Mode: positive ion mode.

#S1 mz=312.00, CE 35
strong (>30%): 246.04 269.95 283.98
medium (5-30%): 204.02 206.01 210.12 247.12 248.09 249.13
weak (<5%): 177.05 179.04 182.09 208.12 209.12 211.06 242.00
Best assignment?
Reads as inorganic or metal-containing ion. A better scan would help confirm this. Retention 1.3 min.

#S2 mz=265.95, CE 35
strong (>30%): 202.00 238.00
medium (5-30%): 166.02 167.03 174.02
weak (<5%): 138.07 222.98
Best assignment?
Reads as inorganic or metal-containing ion. A better scan would help confirm this. Retention 1.3 min.

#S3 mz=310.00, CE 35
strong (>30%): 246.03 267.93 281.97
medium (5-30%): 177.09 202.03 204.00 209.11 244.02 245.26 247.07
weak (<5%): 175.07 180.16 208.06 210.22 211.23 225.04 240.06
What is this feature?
Reads as inorganic or metal-containing ion. A better scan would help confirm this. Retention 1.4 min.

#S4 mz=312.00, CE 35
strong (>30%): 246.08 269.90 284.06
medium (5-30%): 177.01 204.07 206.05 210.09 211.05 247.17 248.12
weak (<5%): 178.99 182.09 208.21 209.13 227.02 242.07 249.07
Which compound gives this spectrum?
Reads as inorganic or metal-containing ion. A better scan would help confirm this. Retention 1.4 min.

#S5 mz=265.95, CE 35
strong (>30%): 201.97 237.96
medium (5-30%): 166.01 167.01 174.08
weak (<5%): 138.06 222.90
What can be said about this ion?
Reads as inorganic or metal-containing ion. A better scan would help confirm this. Retention 1.4 min.

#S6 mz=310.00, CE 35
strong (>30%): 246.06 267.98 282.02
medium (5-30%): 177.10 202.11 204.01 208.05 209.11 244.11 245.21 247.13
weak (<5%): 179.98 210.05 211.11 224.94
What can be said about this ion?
Reads as inorganic or metal-containing ion. A better scan would help confirm this. Retention 1.4 min.

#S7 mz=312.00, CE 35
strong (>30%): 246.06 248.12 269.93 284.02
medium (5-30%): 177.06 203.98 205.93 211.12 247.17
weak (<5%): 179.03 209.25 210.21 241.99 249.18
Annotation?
Reads as inorganic or metal-containing ion. A better scan would help confirm this. Retention 1.4 min.

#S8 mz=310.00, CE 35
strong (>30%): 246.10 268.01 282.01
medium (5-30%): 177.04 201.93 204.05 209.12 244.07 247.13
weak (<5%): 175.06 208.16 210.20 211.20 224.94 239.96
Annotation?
Reads as inorganic or metal-containing ion. A better scan would help confirm this. Retention 1.4 min.

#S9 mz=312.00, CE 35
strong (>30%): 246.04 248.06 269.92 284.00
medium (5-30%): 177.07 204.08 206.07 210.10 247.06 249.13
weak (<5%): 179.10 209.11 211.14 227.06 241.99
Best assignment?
Reads as inorganic or metal-containing ion. A better scan would help confirm this. Retention 1.4 min.

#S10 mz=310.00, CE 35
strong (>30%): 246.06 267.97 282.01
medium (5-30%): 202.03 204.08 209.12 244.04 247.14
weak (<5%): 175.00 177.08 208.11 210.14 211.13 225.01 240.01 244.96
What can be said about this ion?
Reads as inorganic or metal-containing ion. A better scan would help confirm this. Retention 1.4 min.

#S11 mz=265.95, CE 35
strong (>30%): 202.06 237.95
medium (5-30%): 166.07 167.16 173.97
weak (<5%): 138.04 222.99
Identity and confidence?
Reads as inorganic or metal-containing ion. A better scan would help confirm this. Retention 1.4 min.

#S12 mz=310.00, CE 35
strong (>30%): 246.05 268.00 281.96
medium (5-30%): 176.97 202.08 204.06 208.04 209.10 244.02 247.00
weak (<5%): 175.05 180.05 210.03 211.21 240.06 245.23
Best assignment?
Reads as inorganic or metal-containing ion. A better scan would help confirm this. Retention 1.5 min.

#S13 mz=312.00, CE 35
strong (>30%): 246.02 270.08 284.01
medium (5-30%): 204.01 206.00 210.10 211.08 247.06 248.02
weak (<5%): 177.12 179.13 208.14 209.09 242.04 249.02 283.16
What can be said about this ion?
Reads as inorganic or metal-containing ion. A better scan would help confirm this. Retention 1.5 min.

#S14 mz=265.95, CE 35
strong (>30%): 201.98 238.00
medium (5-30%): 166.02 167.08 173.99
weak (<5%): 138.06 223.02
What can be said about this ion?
Reads as inorganic or metal-containing ion. A better scan would help confirm this. Retention 1.5 min.

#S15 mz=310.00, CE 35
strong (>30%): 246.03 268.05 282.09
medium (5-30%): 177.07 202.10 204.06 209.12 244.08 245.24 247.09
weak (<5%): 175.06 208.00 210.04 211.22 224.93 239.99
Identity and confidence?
Reads as inorganic or metal-containing ion. A better scan would help confirm this. Retention 1.5 min.

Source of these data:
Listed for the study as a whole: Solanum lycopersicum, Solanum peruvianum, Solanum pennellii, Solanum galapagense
Acquired on: LTQ-FT (Thermo Fisher Scientific)
Sample: cultivar: LA1408; organism: Solanum galapagense; tissue: fruit
Project: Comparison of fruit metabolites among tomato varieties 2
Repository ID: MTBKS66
